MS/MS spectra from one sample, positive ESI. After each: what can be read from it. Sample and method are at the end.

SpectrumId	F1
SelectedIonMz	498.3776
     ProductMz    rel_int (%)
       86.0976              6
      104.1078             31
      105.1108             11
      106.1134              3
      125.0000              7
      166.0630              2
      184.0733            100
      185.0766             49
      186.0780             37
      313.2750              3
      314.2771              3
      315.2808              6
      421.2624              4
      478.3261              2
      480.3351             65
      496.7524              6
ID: Small ions: 104.1078 C5H14NO+, 86.0976 C5H12N+. Possible markers: 104.1078 (choline). Retention 1.6 min.

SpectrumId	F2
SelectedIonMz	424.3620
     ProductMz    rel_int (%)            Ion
       89.0612             15
      133.0860             23
      151.0966              3
      177.1123              6
      195.1219              3
      239.1501            100 C10H23O6+ (loss of C12H27N)
      407.3386             47 C22H47O6+ (loss of NH3)
      424.3650             68 C22H50NO6+ precursor
ID: [M+NH4]+ of C22H46O6; probably Laureth-5, CCCCCCCCCCCCOCCOCCOCCOCCOCCO or a near isomer. Likely class: Organooxygen compounds. Confidence 0.78. Retention 1.8 min.
Chance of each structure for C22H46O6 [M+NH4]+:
Laureth-5, CCCCCCCCCCCCOCCOCCOCCOCCOCCO, p=0.78
CCCCCCCCCCC(C)OCCOCCOCCOCCOCCO, p=0.04
something else, p=0.18

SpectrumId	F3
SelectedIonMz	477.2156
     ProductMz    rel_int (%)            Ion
      117.0113              4
      147.0202              4     C5H8O3P+
      159.0225              2
      165.0317             12    C5H10O4P+
      183.0414             21
      229.0033             56   C5H11O6P2+
      379.1070             12 C15H25O7P2+ (loss of C7H14)
      417.1576              4
      435.1704            100 C19H33O7P2+ (loss of C3H6)
      477.2161             52 C22H39O7P2+ precursor
ID: Best ion formula, uncertain: C22H39O7P2+. Confidence 0.74. Retention 1.8 min.

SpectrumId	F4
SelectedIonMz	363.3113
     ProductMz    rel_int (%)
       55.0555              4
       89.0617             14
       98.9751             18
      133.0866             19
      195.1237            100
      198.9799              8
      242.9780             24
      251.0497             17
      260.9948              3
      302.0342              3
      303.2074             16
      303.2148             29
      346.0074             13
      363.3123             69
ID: [M+H]+ of C20H42O5; a weak lead is 3,6,9,12-Tetraoxatetracosan-1-ol, CCCCCCCCCCCCOCCOCCOCCOCCO or something close to it. Retention 1.8 min.

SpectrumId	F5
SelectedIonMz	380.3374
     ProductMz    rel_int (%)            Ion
       89.0603             17
      133.0856             18
      151.0969              4
      177.1126              6
      195.1226            100 C8H19O5+ (loss of C12H27N)
      363.3104             58 C20H43O5+ (loss of NH3)
      380.3360             33 C20H46NO5+ precursor
ID: [M+NH4]+ of C20H42O5; probably 3,6,9,12-Tetraoxatetracosan-1-ol, CCCCCCCCCCCCOCCOCCOCCOCCO or a near isomer. Confidence 0.79. Retention 1.8 min.
Chance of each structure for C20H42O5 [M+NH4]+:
3,6,9,12-Tetraoxatetracosan-1-ol, CCCCCCCCCCCCOCCOCCOCCOCCO, p=0.79
2-[2-[2-[2-(3-methylundecoxy)ethoxy]ethoxy]ethoxy]ethanol, CCCCCCCCC(C)CCOCCOCCOCCOCCO, p=0.04
something else, p=0.17

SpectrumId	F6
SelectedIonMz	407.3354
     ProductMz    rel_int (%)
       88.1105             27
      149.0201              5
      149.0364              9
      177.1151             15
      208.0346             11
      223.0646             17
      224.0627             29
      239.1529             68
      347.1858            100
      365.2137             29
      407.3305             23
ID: Best ion formula, uncertain: C22H47O6+. This scan alone may not settle the call. Much of the strong signal is not assigned to this ion. Retention 1.8 min.

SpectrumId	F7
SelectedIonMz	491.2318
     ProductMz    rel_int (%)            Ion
      117.0115              4
      147.0235              4
      165.0301             10
      183.0408             21
      229.0023             39   C5H11O6P2+
      379.1086              9 C15H25O7P2+ (loss of C8H16)
      417.1648              3
      433.8501              2
      435.1683            100 C19H33O7P2+ (loss of C4H8)
      491.2339             24 C23H41O7P2+ precursor
ID: Best ion formula, uncertain: C23H41O7P2+. Confidence 0.59. Retention 1.8 min.

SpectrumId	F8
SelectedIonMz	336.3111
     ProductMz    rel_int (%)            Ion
       89.0612             25
      133.0867              9
      151.0968            100 C6H15O4+ (loss of C12H27N)
      169.1587              2
      301.2893              4
      319.2860             37 C18H39O4+ (loss of NH3)
      336.3158             41
ID: [M+NH4]+ of C18H38O4; a weak lead is Triethylene Glycol Monododecyl Ether, CCCCCCCCCCCCOCCOCCOCCO or something close to it. Likely class: Organooxygen compounds. Confidence 0.70. Retention 1.9 min.
Chance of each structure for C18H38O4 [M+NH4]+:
Triethylene Glycol Monododecyl Ether, CCCCCCCCCCCCOCCOCCOCCO, p=0.70
2-[2-[2-(10-methylundecoxy)ethoxy]ethoxy]ethanol, CC(C)CCCCCCCCCOCCOCCOCCO, p=0.06
2-[2-[2-(3-methylundecoxy)ethoxy]ethoxy]ethanol, CCCCCCCCC(C)CCOCCOCCOCCO, p=0.05
2-[2-[2-(9-methylundecoxy)ethoxy]ethoxy]ethanol, CCC(C)CCCCCCCCOCCOCCOCCO, p=0.04
2-[2-[2-(5-methylundecoxy)ethoxy]ethoxy]ethanol, CCCCCCC(C)CCCCOCCOCCOCCO, p=0.03
something else, p=0.12

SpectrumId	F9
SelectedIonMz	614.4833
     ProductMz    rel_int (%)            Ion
       89.0608              5      C4H9O2+
      133.0862             11     C6H13O3+
      177.1121              6     C8H17O4+
      221.1384              2    C10H21O5+
      265.1645              1
      309.1910              1
      327.2015              1
      371.2276              3    C16H35O9+
      415.2543             43 C18H39O10+ (loss of C13H29N)
      597.4554              6 C31H65O10+ (loss of NH3)
      612.5161              1
      614.4826            100 C31H68NO10+ precursor
ID: Ion C31H68NO10+, likely [M+NH4]+ of C31H64O10; structure open. Confidence 0.85. Retention 2.0 min.
Chance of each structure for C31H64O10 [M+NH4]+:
CCCCCCCCCCCCCOCCOCCOCCOCCOCCOCCOCCOCCOCCO, p=0.05
CCCCCCCC(CCCCC)OCCOCCOCCOCCOCCOCCOCCOCCOCCO, p=0.05
CCCCCCCCCCCC(C)OCCOCCOCCOCCOCCOCCOCCOCCOCCO (in silico), p=0.03
something else, p=0.87

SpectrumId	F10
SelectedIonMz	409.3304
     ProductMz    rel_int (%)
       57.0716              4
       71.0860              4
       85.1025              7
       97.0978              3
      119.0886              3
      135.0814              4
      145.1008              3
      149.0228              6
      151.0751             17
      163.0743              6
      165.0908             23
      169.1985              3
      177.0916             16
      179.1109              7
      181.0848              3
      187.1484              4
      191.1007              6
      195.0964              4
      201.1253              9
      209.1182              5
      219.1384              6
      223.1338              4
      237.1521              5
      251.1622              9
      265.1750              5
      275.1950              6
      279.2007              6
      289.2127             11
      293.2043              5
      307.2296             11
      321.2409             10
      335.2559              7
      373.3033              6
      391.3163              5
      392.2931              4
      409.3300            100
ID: Best ion formula, uncertain: C25H45O4+. Retention 2.0 min.

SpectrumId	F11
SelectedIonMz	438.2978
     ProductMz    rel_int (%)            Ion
       81.0701              1
       84.0814              1
       89.0597              6
      133.0863              8
      133.0985              1
      151.0966              1
      155.0104              1
      177.1147              2
      195.1221              1
      238.2580              1
      239.1500             38
      239.1741              2
      256.9655              2
      257.9662              1
      266.2850             37 C18H36N+ (loss of C3H9O6P)
      284.2940             17 C18H38NO+ (loss of C3H7O5P)
      319.1998              2
      337.1946              1
      364.2461              1
      364.2623              4 C18H39NO4P+ (loss of C3H6O2)
      395.2639              3
      403.2537              3
      403.2986              2
      420.2875             16 C21H43NO5P+ (loss of H2O)
      421.3526             20
      438.2979            100 C21H45NO6P+ precursor
ID: Best ion formula, uncertain: C21H45NO6P+. Confidence 0.53. Retention 2.0 min.

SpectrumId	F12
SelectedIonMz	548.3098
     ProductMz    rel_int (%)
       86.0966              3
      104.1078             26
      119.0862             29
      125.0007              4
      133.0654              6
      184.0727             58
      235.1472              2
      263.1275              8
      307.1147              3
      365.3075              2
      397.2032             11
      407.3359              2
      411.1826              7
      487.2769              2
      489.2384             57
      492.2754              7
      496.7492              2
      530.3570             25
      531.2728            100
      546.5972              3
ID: Precursor loses C3H9N to 489.2384. Small ions: 119.0862 C9H11+, 104.1078 C5H14NO+. Possible markers: 104.1078 (choline). Retention 2.0 min.

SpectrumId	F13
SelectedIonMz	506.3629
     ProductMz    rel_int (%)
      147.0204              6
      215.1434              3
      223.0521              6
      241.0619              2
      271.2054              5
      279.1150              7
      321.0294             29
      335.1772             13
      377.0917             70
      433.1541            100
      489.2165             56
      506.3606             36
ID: Best ion formula, uncertain: C26H53NO6P+. Much of the strong signal is not assigned to this ion. Retention 2.1 min.

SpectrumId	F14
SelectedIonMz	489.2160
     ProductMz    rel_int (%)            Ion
      147.0206             14     C5H8O3P+
      175.0144              4
      241.0610              3
      321.0294             45 C11H15O7P2+ (loss of C12H24)
      377.0915            100 C15H23O7P2+ (loss of C8H16)
      433.1534             83 C19H31O7P2+ (loss of C4H8)
      489.2148             69 C23H39O7P2+ precursor
ID: Best ion formula, uncertain: C23H39O7P2+. This ion alone may not settle the call. Confidence 0.66. Retention 2.1 min.

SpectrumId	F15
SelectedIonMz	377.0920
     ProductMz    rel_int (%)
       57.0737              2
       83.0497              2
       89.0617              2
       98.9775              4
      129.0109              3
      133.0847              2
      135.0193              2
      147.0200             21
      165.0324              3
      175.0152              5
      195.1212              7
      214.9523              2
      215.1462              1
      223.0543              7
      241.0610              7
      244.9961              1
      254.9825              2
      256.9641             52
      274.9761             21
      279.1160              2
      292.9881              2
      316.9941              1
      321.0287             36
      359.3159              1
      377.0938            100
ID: Reads as iron adduct ion (FeC17H23NO5+). Confidence 0.82. Retention 2.1 min.

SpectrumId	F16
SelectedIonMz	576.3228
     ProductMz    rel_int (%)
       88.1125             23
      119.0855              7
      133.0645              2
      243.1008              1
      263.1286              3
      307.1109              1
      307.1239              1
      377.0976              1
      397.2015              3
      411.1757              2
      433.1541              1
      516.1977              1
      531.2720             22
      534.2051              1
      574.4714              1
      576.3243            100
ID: Ranked ion formulas (unconfirmed): C26H52NNaO9P+ 0.35. Small ions: 119.0855 C9H11+, 88.1125 C5H14N+. Retention 2.2 min.

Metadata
Method: reversed phase LC-QTOF
Run type: pooled QC
Project: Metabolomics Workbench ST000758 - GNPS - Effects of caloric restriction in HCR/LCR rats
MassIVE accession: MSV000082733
